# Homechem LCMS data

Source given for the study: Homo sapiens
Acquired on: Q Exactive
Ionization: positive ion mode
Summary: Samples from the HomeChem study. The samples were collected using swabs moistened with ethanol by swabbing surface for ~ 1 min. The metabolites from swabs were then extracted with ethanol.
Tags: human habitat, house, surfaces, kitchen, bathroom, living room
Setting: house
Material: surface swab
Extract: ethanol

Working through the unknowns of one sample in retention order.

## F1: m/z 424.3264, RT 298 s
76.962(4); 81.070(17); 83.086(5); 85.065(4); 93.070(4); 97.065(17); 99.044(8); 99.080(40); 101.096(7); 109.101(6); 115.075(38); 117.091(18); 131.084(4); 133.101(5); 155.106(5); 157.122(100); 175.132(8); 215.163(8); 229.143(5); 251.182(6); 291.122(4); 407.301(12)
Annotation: Tentatively C=CCOCC(C)OCC(C)OCC(C)OCC(C)OCC(C)OCC(C)O (C21H42O7, [M+NH4]+). Class: Organooxygen compounds. Estimated probability 0.61.
Possible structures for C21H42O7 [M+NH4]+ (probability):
- C=CCOCC(C)OCC(C)OCC(C)OCC(C)OCC(C)OCC(C)O: 61%
- none of these: 39%
Peaks:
- 81.070: C6H9+
- 83.086: C6H11+
- 85.065: C5H9O+
- 93.070: C7H9+
- 97.065: C6H9O+
- 99.044: C5H7O2+
- 99.080: C6H11O+
- 101.096: C6H13O+
- 109.101: C8H13+
- 115.075: C6H11O2+
- 117.091: C6H13O2+
- 133.101: C10H13+
- 155.106: C9H15O2+
- 157.122: C9H17O2+
- 175.132: C9H19O3+
- 215.163: C12H23O3+
- 229.143: C12H21O4+
- 407.301: C21H43O7+

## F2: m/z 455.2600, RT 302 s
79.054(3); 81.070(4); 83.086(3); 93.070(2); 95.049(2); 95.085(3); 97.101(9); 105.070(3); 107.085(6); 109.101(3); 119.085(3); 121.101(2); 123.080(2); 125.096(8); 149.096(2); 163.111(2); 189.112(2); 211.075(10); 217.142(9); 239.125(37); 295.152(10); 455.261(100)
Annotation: Best ion formula, uncertain: C22H40NaO8+. Another ion of the same compound would help confirm this. Estimated probability 0.90.
Peaks:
- 79.054: C6H7+
- 81.070: C6H9+
- 83.086: C6H11+
- 93.070: C7H9+
- 95.049: C6H7O+
- 95.085: C7H11+
- 97.101: C7H13+
- 105.070: C8H9+
- 107.085: C8H11+
- 109.101: C8H13+
- 119.085: C9H11+
- 121.101: C9H13+
- 123.080: C8H11O+
- 149.096: C10H13O+
- 163.111: C11H15O+
- 189.112: C9H17O4+
- 211.075: C14H11O2+
- 217.142: C11H21O4+
- 239.125: C11H20NaO4+
- 295.152: C14H24NaO5+
- 455.261: C22H40NaO8+ precursor

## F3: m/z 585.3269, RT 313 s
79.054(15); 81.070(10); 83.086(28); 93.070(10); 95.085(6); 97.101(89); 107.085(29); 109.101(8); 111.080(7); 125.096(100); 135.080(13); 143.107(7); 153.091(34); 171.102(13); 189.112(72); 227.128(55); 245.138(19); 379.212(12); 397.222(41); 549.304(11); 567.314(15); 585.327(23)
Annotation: Best ion formula, uncertain: C30H49O11+.
Peaks:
- 79.054: C6H7+
- 81.070: C6H9+
- 83.086: C6H11+
- 93.070: C7H9+
- 95.085: C7H11+
- 97.101: C7H13+
- 107.085: C8H11+
- 109.101: C8H13+
- 111.080: C7H11O+
- 143.107: C8H15O2+
- 153.091: C9H13O2+
- 171.102: C9H15O3+
- 189.112: C9H17O4+
- 227.128: C12H19O4+
- 245.138: C12H21O5+
- 379.212: C21H31O6+
- 397.222: C21H33O7+
- 549.304: C30H45O9+
- 567.314: C30H47O10+
- 585.327: C30H49O11+ precursor

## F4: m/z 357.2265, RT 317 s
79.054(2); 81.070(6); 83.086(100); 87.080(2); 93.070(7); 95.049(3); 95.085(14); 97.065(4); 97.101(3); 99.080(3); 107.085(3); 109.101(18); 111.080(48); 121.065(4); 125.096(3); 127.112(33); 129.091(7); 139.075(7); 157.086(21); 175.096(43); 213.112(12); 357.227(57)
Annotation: Ion C19H33O6+, likely [M+H]+ of C19H32O6; structure open. This scan alone may not settle the call. Estimated probability 0.70.
Peaks:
- 81.070: C6H9+
- 83.086: C6H11+
- 93.070: C7H9+
- 95.085: C7H11+
- 109.101: C8H13+
- 111.080: C7H11O+
- 127.112: C8H15O+
- 129.091: C7H13O2+
- 139.075: C8H11O2+
- 157.086: C8H13O3+
- 175.096: C8H15O4+
- 213.112: C11H17O4+
- 357.227: C19H33O6+ precursor

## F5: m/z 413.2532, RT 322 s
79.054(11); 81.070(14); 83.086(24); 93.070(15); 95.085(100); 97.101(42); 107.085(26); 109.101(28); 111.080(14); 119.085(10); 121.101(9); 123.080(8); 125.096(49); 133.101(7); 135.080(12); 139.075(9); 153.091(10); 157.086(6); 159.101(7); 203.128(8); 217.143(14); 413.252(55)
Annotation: Ranked ion formulas (unconfirmed): C22H37O7+, score 0.85. Under C22H37O7+: fragment formulas: 217.143 C11H21O4+, 203.128 C10H19O4+, 159.101 C8H15O3+, 157.086 C8H13O3+, 153.091 C9H13O2+, 139.075 C8H11O2+, 133.101 C10H13+, 123.080 C8H11O+, 121.101 C9H13+, 119.085 C9H11+, 111.080 C7H11O+, 109.101 C8H13+, 107.085 C8H11+, 97.101 C7H13+, 95.085 C7H11+, 93.070 C7H9+, 83.086 C6H11+, 81.070 C6H9+, 79.054 C6H7+. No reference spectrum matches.

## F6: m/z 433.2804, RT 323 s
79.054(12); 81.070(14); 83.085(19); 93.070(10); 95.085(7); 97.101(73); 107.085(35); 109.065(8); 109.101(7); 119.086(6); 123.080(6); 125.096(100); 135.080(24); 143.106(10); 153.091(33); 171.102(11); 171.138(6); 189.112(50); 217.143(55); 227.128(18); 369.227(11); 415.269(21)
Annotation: Best ion formula, uncertain: C22H41O8+. Estimated probability 0.88.
Peaks:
- 79.054: C6H7+
- 81.070: C6H9+
- 83.085: C6H11+
- 93.070: C7H9+
- 95.085: C7H11+
- 97.101: C7H13+
- 107.085: C8H11+
- 109.065: C7H9O+
- 109.101: C8H13+
- 119.086: C9H11+
- 123.080: C8H11O+
- 143.106: C8H15O2+
- 153.091: C9H13O2+
- 171.102: C9H15O3+
- 171.138: C10H19O2+
- 189.112: C9H17O4+
- 217.143: C11H21O4+
- 227.128: C12H19O4+
- 369.227: C20H33O6+
- 415.269: C22H39O7+

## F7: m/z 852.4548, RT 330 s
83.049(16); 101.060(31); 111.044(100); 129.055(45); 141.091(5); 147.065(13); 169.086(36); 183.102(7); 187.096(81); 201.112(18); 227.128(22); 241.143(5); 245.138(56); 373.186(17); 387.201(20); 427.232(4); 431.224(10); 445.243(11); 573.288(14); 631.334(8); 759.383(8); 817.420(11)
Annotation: Precursor loses H2O + NH3 to 817.420. Small ions: 141.091 C8H13O2+, 129.055 C6H9O3+, 111.044 C6H7O2+, 101.060 C5H9O2+, 83.049 C5H7O+. Formula: undetermined. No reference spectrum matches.

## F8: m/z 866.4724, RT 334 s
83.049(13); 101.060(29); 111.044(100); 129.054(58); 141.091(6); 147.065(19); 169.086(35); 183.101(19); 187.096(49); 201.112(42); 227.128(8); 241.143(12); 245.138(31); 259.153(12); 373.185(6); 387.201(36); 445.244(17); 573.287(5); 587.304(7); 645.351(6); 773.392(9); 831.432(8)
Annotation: Small ions: 129.054 C6H9O3+, 111.044 C6H7O2+, 101.060 C5H9O2+, 83.049 C5H7O+. Formula: undetermined. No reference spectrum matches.

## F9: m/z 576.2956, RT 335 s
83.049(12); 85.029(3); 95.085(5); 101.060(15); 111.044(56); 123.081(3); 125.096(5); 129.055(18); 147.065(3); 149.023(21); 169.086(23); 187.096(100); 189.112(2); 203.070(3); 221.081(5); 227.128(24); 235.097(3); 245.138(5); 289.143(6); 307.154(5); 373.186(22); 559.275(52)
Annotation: Small ions: 129.055 C6H9O3+, 111.044 C6H7O2+, 101.060 C5H9O2+, 83.049 C5H7O+. Formula: undetermined. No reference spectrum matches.

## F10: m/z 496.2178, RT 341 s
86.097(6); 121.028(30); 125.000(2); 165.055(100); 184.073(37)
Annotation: Ranked ion formulas (unconfirmed): C24H34NO10+, score 0.85. Under C24H34NO10+: fragments: 165.055 C9H9O3+, 121.028 C7H5O2+. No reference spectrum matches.

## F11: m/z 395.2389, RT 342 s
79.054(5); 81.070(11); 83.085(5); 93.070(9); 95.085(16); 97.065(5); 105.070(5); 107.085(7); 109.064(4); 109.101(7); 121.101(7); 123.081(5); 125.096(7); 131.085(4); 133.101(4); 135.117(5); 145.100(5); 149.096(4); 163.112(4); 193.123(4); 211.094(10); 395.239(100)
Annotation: Best ion formula, uncertain: C20H36NaO6+. Another ion of the same compound would help confirm this. Estimated probability 0.68.
Peaks:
- 79.054: C6H7+
- 81.070: C6H9+
- 83.085: C6H11+
- 93.070: C7H9+
- 95.085: C7H11+
- 97.065: C6H9O+
- 105.070: C8H9+
- 107.085: C8H11+
- 109.064: C7H9O+
- 109.101: C8H13+
- 121.101: C9H13+
- 123.081: C8H11O+
- 131.085: C10H11+
- 133.101: C10H13+
- 135.117: C10H15+
- 145.100: C11H13+
- 149.096: C10H13O+
- 163.112: C11H15O+
- 193.123: C12H17O2+
- 211.094: C9H16NaO4+
- 395.239: C20H36NaO6+ precursor

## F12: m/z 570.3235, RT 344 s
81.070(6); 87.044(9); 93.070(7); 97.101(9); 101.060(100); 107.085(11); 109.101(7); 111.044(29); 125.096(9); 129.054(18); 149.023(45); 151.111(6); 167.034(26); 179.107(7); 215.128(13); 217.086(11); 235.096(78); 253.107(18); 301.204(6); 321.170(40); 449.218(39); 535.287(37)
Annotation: Best ion formula, uncertain: C27H49NNaO10+. Another ion of the same compound would help confirm this. Estimated probability 0.79.
Peaks:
- 81.070: C6H9+
- 87.044: C4H7O2+
- 93.070: C7H9+
- 97.101: C7H13+
- 101.060: C5H9O2+
- 107.085: C8H11+
- 109.101: C8H13+
- 111.044: C6H7O2+
- 129.054: C6H9O3+
- 149.023: C8H5O3+
- 151.111: C10H15O+
- 167.034: C8H7O4+
- 179.107: C11H15O2+
- 215.128: C11H19O4+
- 217.086: C13H13O3+
- 235.096: C13H15O4+
- 253.107: C13H17O5+

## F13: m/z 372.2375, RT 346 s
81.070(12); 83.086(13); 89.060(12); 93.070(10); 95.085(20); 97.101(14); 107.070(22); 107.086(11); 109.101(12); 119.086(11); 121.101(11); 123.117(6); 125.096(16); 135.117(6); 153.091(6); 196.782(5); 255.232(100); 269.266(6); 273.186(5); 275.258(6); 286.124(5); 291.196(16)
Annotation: Best ion formula, uncertain: C19H34NO6+. Estimated probability 0.60.
Peaks:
- 81.070: C6H9+
- 83.086: C6H11+
- 89.060: C4H9O2+
- 93.070: C7H9+
- 95.085: C7H11+
- 97.101: C7H13+
- 107.070: C4H11O3+
- 107.086: C8H11+
- 109.101: C8H13+
- 119.086: C9H11+
- 121.101: C9H13+
- 123.117: C9H15+
- 135.117: C10H15+
- 153.091: C9H13O2+
- 255.232: C16H31O2+
- 273.186: C18H25O2+
- 291.196: C18H27O3+

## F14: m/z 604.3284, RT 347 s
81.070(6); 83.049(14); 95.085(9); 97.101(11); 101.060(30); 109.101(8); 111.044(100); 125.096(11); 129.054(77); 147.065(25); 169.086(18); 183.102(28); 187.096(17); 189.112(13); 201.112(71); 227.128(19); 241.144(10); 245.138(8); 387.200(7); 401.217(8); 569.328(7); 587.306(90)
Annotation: Small ions: 129.054 C6H9O3+, 111.044 C6H7O2+, 109.101 C8H13+, 101.060 C5H9O2+, 97.101 C7H13+, 95.085 C7H11+, 83.049 C5H7O+, 81.070 C6H9+. Ranked ion formulas (unconfirmed): C27H51NNaO12+, score 0.15. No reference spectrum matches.

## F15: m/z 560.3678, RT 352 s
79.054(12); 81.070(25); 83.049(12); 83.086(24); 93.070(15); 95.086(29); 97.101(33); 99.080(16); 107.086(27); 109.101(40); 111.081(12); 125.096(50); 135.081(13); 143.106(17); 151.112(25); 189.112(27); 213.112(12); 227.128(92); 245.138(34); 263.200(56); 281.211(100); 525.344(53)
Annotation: Small ions: 151.112 C10H15O+, 111.081 C7H11O+, 109.101 C8H13+, 107.086 C8H11+, 99.080 C6H11O+, 97.101 C7H13+, 95.086 C7H11+, 93.070 C7H9+, 83.086 C6H11+, 83.049 C5H7O+, 81.070 C6H9+, 79.054 C6H7+. Ranked ion formulas (unconfirmed): C27H56NNaO7P+, score 0.17. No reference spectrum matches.

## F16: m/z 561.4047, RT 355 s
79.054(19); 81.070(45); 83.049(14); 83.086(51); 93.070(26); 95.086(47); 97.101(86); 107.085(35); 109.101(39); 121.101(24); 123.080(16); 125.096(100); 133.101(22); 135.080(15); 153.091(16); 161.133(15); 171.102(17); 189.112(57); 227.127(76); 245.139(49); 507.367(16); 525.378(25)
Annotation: Small ions: 171.102 C9H15O3+, 161.133 C12H17+, 133.101 C10H13+, 121.101 C9H13+, 109.101 C8H13+, 107.085 C8H11+, 97.101 C7H13+, 95.086 C7H11+, 93.070 C7H9+, 83.086 C6H11+, 83.049 C5H7O+, 81.070 C6H9+, 79.054 C6H7+. Formula: undetermined. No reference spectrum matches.

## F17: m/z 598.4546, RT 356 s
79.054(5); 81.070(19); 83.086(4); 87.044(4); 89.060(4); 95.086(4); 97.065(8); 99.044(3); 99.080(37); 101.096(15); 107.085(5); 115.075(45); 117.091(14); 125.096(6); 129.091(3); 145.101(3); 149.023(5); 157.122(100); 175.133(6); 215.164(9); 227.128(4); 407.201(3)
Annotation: Ion C30H64NO10+, likely [M+NH4]+ of C30H60O10; structure open. Class: Organooxygen compounds. Estimated probability 0.89.
Possible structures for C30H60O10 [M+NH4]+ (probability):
- C=CCOCC(C)OCC(C)OCC(C)OCC(C)OCC(C)OCC(C)OCC(C)OCC(C)OCC(C)O (in silico): 16%
- C=CCOC(C)COC(C)COC(C)COC(C)COC(C)COC(C)COC(C)COC(C)COC(C)CO (in silico): 4%
- 1,5,9,13,17,21,25,29,33,37-decaoxacyclotetracontane, C1COCCCOCCCOCCCOCCCOCCCOCCCOCCCOCCCOCCCOC1: 3%
- none of these: 77%
Peaks:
- 79.054: C6H7+
- 81.070: C6H9+
- 95.086: C7H11+
- 97.065: C6H9O+
- 99.080: C6H11O+
- 101.096: C6H13O+
- 107.085: C8H11+
- 115.075: C6H11O2+
- 117.091: C6H13O2+
- 149.023: C8H5O3+
- 157.122: C9H17O2+
- 175.133: C9H19O3+
- 215.164: C12H23O3+
- 227.128: C12H19O4+

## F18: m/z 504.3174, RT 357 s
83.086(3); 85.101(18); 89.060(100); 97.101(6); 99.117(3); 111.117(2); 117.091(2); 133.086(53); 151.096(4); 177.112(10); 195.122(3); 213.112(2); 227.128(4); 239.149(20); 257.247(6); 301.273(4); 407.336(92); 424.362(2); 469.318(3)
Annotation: [M+NH4]+ of C22H46O9S; probably C12-alkyl-5-ethoxy-sulfate, CCCCCCCCCCCCOCCOCCOCCOCCOCCOS(=O)(=O)O or a near isomer. Class: Organic sulfuric acids and derivatives. Estimated probability 0.74.
Possible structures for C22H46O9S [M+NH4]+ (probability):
- C12-alkyl-5-ethoxy-sulfate, CCCCCCCCCCCCOCCOCCOCCOCCOCCOS(=O)(=O)O: 74%
- none of these: 26%
Peaks:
- 85.101: C6H13+
- 89.060: C4H9O2+
- 97.101: C7H13+
- 133.086: C6H13O3+
- 177.112: C8H17O4+
- 239.149: C10H23O6+
- 257.247: C16H33O2+
- 407.336: C22H47O6+

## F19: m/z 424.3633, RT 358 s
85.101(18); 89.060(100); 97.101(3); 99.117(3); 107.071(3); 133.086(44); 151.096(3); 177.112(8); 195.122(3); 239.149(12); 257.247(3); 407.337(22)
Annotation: [M+NH4]+ of C22H46O6; probably Laureth-5, CCCCCCCCCCCCOCCOCCOCCOCCOCCO or a near isomer. Class: Organooxygen compounds. Estimated probability 0.82.
Possible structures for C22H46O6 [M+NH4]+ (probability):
- Laureth-5, CCCCCCCCCCCCOCCOCCOCCOCCOCCO: 82%
- none of these: 18%
Peaks:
- 85.101: C6H13+
- 239.149: C10H23O6+
- 407.337: C22H47O6+

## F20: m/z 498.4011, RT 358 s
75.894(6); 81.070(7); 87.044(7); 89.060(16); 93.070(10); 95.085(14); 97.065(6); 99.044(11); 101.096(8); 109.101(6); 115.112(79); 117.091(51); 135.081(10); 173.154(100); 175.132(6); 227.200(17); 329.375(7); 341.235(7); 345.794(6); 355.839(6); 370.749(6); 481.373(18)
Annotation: Ion C25H56NO8+, likely [M+NH4]+ of C25H52O8; structure open. Class: Organooxygen compounds. This scan alone may not settle the call. Estimated probability 0.78.
Peaks:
- 81.070: C6H9+
- 87.044: C4H7O2+
- 89.060: C4H9O2+
- 93.070: C7H9+
- 95.085: C7H11+
- 97.065: C6H9O+
- 99.044: C5H7O2+
- 101.096: C6H13O+
- 109.101: C8H13+
- 115.112: C7H15O+
- 117.091: C6H13O2+
- 173.154: C10H21O2+
- 175.132: C9H19O3+
- 227.200: C14H27O2+
- 481.373: C25H53O8+

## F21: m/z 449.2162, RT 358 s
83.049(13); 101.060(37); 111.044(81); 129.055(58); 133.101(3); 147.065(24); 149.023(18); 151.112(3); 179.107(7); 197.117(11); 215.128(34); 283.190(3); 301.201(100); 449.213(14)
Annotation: Best ion formula, uncertain: C24H33O8+. Estimated probability 0.83.
Peaks:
- 83.049: C5H7O+
- 101.060: C5H9O2+
- 111.044: C6H7O2+
- 129.055: C6H9O3+
- 147.065: C6H11O4+
- 149.023: C8H5O3+
- 179.107: C11H15O2+
- 197.117: C11H17O3+
- 215.128: C11H19O4+
- 301.201: C16H29O5+
- 449.213: C24H33O8+ precursor

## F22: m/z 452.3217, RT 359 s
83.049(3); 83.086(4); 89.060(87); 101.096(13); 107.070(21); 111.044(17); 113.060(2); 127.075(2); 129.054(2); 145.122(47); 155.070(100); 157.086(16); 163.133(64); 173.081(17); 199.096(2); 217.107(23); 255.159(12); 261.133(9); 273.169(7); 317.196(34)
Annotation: Likely Bis[2-(2-butoxyethoxy)ethyl] hexandioate, CCCCOCCOCCOC(=O)CCCCC(=O)OCCOCCOCCCC (C22H42O8, [M+NH4]+). Estimated probability 0.71.
Possible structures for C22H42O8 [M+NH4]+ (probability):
- Bis[2-(2-butoxyethoxy)ethyl] hexandioate, CCCCOCCOCCOC(=O)CCCCC(=O)OCCOCCOCCCC: 71%
- bis[2-(2-butoxyethoxy)ethyl] 2-propylpropanedioate, CCCCOCCOCCOC(=O)C(CCC)C(=O)OCCOCCOCCCC: 3%
- none of these: 26%
Peaks:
- 83.086: C6H11+
- 89.060: C4H9O2+
- 101.096: C6H13O+ (*CCOCCCC)
- 107.070: C4H11O3+
- 111.044: C6H7O2+
- 145.122: C8H17O2+ (*CCOCCOCCCC)
- 155.070: C8H11O3+
- 157.086: C8H13O3+
- 163.133: C8H19O3+ (*OCCOCCOCCCC)
- 173.081: C8H13O4+
- 217.107: C10H17O5+
